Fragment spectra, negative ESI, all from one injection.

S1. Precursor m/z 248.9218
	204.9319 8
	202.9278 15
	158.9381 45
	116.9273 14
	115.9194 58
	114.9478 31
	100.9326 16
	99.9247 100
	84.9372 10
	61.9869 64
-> Reads as inorganic or metal-containing ion. RT 14.1 min. Energy setting: 30.

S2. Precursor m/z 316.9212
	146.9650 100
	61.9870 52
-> Reads as inorganic or metal-containing ion. RT 14.1 min. Energy setting: 30.

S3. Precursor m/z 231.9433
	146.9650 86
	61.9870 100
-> Reads as inorganic or metal-containing ion. RT 14.2 min. Energy setting: 30.

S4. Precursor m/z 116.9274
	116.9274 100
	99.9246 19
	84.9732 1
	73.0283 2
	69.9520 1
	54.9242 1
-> Reads as inorganic or metal-containing ion. RT 14.2 min. Energy setting: 30.

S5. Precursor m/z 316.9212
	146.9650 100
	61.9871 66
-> Reads as inorganic or metal-containing ion. RT 14.2 min. Energy setting: 30.

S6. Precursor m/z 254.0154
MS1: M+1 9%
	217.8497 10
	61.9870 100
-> Reads as inorganic or metal-containing ion. RT 14.2 min. Energy setting: 30.

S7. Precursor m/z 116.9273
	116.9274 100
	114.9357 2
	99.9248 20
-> Reads as inorganic or metal-containing ion. This scan alone may not settle the call. RT 14.1 min. Energy setting: 30.

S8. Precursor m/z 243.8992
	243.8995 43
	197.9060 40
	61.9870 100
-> Reads as inorganic or metal-containing ion. This scan alone may not settle the call. RT 14.1 min. Energy setting: 30.

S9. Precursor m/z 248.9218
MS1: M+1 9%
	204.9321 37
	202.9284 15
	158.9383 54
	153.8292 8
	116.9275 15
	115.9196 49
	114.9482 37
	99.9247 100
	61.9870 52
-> Reads as inorganic or metal-containing ion. RT 14.1 min. Energy setting: 30.

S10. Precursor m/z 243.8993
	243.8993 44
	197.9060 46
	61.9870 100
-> Reads as inorganic or metal-containing ion. This scan alone may not settle the call. RT 14.1 min. Energy setting: 30.

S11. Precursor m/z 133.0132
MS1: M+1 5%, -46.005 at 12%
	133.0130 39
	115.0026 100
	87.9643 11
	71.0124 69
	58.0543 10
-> Composition C4H5O5-; not identified further. This scan alone may not settle the call. RT 14.2 min. Energy setting: 30.
Peak formulas, by exact mass: 71.0124 C3H3O2- (loss of CH2O3) | 115.0026 C4H3O4- (loss of H2O) | 133.0130 precursor

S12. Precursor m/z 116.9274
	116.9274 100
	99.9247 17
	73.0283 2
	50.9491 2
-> Reads as inorganic or metal-containing ion. This scan alone may not settle the call. RT 14.1 min. Energy setting: 30.

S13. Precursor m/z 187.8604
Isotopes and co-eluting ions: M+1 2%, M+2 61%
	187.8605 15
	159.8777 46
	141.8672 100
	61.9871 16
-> Reads as inorganic or metal-containing ion. RT 14.1 min. Energy setting: 30.

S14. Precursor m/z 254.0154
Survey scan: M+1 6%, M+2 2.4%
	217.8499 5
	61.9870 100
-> Reads as inorganic or metal-containing ion. RT 14.1 min. Energy setting: 30.

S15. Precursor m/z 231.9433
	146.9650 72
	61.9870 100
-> Reads as inorganic or metal-containing ion. RT 14.1 min. Energy setting: 30.

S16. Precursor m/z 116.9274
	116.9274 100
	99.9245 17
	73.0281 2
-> Reads as inorganic or metal-containing ion. This scan alone may not settle the call. RT 14.3 min. Energy setting: 30.

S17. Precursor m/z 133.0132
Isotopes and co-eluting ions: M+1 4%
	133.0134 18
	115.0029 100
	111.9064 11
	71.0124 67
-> Composition C4H5O5-; not identified further. This scan alone may not settle the call. RT 14.3 min. Energy setting: 30.
Peak formulas, by exact mass: 71.0124 C3H3O2- (loss of CH2O3) | 115.0029 C4H3O4- (loss of H2O) | 133.0134 precursor

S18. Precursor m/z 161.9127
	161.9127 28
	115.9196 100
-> Reads as inorganic or metal-containing ion. This scan alone may not settle the call. RT 14.1 min. Energy setting: 30.

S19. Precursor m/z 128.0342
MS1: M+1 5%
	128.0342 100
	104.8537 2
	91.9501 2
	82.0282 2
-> Composition C5H6NO3-; not identified further. This scan alone may not settle the call. RT 14.3 min. Energy setting: 30.

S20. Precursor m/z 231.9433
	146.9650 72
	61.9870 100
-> Reads as inorganic or metal-containing ion. RT 14.1 min. Energy setting: 30.

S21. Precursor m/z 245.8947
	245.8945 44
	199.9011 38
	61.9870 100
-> Reads as inorganic or metal-containing ion. RT 14.1 min. Energy setting: 30.

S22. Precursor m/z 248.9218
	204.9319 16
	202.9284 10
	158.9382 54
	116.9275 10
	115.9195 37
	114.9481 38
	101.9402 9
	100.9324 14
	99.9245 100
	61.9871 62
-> Reads as inorganic or metal-containing ion. RT 14.2 min. Energy setting: 30.

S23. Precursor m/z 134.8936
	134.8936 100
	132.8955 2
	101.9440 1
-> Reads as inorganic or metal-containing ion. This scan alone may not settle the call. RT 14.2 min. Energy setting: 30.

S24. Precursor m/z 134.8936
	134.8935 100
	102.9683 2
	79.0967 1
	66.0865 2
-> Reads as inorganic or metal-containing ion. This scan alone may not settle the call. RT 14.2 min. Energy setting: 30.

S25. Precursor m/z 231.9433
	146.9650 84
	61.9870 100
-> Reads as inorganic or metal-containing ion. RT 14.2 min. Energy setting: 30.

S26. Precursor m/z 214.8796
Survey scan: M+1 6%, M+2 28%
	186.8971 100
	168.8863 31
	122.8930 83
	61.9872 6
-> Reads as inorganic or metal-containing ion. RT 14.2 min. Energy setting: 30.

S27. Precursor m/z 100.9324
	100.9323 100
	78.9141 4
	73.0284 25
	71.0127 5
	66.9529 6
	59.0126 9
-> No formula scored well. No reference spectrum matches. RT 14.1 min. Energy setting: 30.

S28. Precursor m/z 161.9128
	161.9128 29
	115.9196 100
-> Reads as inorganic or metal-containing ion. RT 14.3 min. Energy setting: 30.

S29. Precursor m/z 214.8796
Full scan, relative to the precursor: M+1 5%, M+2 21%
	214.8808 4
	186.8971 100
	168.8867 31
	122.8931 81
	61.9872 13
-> Reads as inorganic or metal-containing ion. RT 14.1 min. Energy setting: 30.

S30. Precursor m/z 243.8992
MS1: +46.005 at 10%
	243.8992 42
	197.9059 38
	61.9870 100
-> Reads as inorganic or metal-containing ion. This scan alone may not settle the call. RT 14.3 min. Energy setting: 30.

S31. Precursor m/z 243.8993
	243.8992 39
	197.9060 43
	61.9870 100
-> Reads as inorganic or metal-containing ion. This scan alone may not settle the call. RT 14.2 min. Energy setting: 30.

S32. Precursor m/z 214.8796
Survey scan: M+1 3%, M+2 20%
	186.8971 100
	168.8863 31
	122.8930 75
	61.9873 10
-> Reads as inorganic or metal-containing ion. RT 14.1 min. Energy setting: 30.

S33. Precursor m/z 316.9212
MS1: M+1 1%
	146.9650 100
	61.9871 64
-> Reads as inorganic or metal-containing ion. RT 14.3 min. Energy setting: 30.

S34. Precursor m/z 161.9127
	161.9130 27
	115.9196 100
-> Reads as inorganic or metal-containing ion. RT 14.2 min. Energy setting: 30.

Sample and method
Sample origin: Arabidopsis thaliana
Instrument: Thermo Q Exactive HF hybrid Orbitrap
Method: HILIC amide, negative mode
Material: plant tissue
Project: Arabidopsis Nit1 knockout metabolomics
